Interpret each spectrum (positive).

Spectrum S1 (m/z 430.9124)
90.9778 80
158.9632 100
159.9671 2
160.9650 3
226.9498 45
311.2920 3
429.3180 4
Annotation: Likely inorganic or metal-containing ion. Observed at 718 s.

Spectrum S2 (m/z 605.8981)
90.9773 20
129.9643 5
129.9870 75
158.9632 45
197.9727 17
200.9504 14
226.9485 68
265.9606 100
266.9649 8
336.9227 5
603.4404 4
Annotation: Likely inorganic or metal-containing ion. Observed at 722 s.

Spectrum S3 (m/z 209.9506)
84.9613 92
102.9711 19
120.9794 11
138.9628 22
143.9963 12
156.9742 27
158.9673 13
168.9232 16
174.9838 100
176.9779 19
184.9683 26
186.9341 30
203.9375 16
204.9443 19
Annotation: Likely inorganic or metal-containing ion. Observed at 749 s.

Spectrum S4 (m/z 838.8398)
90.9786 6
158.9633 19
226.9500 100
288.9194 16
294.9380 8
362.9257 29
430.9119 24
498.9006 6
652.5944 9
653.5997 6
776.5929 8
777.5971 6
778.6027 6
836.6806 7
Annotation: Probably not a sample metabolite as such: salt cluster ion, C9H8O17F12P2Na7+. Observed at 734 s.

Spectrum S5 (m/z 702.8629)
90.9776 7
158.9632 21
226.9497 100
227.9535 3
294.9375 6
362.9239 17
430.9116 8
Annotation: Probably not a sample metabolite as such: salt cluster ion, C7H14O21P2Na9+. A better scan would help confirm this. Observed at 732 s.

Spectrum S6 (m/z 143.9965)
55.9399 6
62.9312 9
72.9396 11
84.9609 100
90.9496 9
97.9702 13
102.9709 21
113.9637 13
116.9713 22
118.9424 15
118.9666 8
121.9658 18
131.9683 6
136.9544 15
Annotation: Likely inorganic or metal-containing ion. Observed at 737 s.

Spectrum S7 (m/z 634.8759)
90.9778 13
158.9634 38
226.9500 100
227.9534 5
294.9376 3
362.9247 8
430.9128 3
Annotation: Likely inorganic or metal-containing ion. Observed at 732 s.

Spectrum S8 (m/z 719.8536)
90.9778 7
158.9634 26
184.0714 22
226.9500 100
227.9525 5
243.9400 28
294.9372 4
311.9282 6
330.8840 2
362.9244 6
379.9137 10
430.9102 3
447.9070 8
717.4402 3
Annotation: Probably not a sample metabolite as such: salt cluster ion, C9H9NO21Na11+. Observed at 730 s.

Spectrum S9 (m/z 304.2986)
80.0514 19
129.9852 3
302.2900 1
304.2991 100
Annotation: Composition C21H38N+; not identified further. A better scan would help confirm this. Observed at 719 s.

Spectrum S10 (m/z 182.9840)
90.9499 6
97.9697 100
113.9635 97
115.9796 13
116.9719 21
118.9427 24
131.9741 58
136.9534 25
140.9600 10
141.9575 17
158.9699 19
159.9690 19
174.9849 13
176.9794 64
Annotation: Likely inorganic or metal-containing ion. Observed at 750 s.

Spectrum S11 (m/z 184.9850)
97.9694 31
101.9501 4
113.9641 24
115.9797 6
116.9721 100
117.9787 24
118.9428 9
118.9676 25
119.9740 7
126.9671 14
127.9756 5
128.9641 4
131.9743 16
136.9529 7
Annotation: Likely inorganic or metal-containing ion. Observed at 735 s.

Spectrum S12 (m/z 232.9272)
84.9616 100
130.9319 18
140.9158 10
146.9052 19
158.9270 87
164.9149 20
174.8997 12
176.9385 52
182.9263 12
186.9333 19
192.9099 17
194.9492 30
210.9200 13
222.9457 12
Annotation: Likely inorganic or metal-containing ion. Observed at 741 s.

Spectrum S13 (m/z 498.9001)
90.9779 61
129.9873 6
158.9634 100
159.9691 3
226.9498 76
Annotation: Probably not a sample metabolite as such: salt cluster ion, C7H3O10F6Na6+. Observed at 722 s.

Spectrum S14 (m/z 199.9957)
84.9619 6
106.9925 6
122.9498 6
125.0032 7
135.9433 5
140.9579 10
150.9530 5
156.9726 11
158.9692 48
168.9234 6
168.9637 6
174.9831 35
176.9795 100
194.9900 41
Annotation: Likely inorganic or metal-containing ion. Observed at 744 s.

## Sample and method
Acquired on: impact
Sample metadata: blank injection
Study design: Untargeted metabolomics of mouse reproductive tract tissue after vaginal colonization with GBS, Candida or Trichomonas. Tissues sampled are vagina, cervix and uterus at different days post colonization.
Method: C18 RP-UHPLC positive maXis Impact
Keywords: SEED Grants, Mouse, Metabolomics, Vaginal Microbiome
